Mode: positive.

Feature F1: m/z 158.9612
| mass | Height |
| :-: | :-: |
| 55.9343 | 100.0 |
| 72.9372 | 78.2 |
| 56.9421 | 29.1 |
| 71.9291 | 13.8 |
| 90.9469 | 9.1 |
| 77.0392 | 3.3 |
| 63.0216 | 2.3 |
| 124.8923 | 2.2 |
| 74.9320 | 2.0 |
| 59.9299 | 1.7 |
Likely inorganic or metal-containing ion. Confidence 0.80. Eluted at 0.2 min.

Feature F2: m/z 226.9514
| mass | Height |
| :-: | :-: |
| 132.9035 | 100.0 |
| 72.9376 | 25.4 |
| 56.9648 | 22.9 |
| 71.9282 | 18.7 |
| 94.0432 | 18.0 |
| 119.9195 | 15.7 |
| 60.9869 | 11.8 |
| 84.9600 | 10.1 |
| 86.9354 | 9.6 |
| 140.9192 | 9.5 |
Likely inorganic or metal-containing ion. Confidence 0.65. Eluted at 0.4 min.

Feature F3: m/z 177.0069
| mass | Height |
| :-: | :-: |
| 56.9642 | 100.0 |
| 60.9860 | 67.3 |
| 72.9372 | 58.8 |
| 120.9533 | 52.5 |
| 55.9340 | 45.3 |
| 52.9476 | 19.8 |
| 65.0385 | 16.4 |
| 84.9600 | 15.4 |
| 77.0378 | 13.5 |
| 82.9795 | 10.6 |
Likely inorganic or metal-containing ion. Confidence 0.80. Eluted at 0.5 min.

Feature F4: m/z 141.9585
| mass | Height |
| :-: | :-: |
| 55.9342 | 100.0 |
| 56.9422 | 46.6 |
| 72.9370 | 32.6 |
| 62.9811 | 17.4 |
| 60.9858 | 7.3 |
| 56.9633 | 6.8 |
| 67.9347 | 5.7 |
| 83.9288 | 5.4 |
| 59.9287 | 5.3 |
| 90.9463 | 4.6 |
Likely inorganic or metal-containing ion. Confidence 0.80. Eluted at 0.5 min.

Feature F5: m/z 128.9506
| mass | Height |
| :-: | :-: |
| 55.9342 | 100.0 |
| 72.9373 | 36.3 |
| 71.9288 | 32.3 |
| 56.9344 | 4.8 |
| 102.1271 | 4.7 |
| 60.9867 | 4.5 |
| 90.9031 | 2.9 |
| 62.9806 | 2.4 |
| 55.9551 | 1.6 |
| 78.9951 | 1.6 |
Likely inorganic or metal-containing ion. Confidence 0.80. Eluted at 0.5 min.

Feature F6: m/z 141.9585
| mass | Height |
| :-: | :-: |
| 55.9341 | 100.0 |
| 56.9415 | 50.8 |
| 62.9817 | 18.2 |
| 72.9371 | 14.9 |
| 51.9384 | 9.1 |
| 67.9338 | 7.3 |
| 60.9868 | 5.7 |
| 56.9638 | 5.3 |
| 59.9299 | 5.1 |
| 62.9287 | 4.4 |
Likely inorganic or metal-containing ion. Confidence 0.80. Eluted at 0.9 min.

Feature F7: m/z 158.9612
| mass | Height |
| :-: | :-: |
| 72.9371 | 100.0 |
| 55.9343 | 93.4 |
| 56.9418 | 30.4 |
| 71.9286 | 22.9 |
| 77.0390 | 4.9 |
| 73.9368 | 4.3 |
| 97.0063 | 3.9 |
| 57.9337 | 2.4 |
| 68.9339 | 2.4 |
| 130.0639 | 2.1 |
Likely inorganic or metal-containing ion. Confidence 0.80. Eluted at 1.0 min.

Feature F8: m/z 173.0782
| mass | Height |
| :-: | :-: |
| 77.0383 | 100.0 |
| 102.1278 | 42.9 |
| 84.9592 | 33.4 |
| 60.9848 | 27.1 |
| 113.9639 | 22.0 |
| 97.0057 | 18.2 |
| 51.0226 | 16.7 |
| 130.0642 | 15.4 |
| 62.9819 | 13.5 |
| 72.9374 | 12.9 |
Formula: undetermined. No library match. Eluted at 1.2 min.

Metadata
Listed for the study as a whole: bacterial community associated with wheatgrass, Agropyron cristatum
Mass spectrometer: Agilent iFunnel 6550 Q-ToF LC/MS System
Study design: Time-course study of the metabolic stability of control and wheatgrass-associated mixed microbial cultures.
Run details: material: mixed microbial culture
Data set: Metabolic output from Wheatgrass Mixed Microbial Culture
Tags: stability, MMC
